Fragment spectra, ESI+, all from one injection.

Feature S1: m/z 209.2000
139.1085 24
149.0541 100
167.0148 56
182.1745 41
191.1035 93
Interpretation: Ion formula C13H25N2+; adduct and structure open. This scan alone may not settle the call. Much of the strong signal is not assigned to this ion. RT 23.8 min.

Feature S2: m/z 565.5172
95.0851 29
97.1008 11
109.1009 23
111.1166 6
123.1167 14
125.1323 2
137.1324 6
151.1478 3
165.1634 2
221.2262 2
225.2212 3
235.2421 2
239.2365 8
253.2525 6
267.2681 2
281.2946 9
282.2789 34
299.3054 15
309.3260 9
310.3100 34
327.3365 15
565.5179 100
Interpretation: Tentative composition C36H69O4+. RT 23.8 min.

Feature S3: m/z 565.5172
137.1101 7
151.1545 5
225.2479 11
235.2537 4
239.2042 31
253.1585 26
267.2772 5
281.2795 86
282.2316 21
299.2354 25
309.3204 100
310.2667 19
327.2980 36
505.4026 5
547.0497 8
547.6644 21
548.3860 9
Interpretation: Tentative composition C36H69O4+. This scan alone may not settle the call. RT 23.8 min.

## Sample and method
Mass spectrometer: LTQ Velos ETD
Study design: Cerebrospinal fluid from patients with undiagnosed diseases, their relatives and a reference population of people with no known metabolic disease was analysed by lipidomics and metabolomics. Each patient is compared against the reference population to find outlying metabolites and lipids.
Sample metadata: run type: pooled QC; method: LC-MS/MS lipidomics, positive mode
Dataset: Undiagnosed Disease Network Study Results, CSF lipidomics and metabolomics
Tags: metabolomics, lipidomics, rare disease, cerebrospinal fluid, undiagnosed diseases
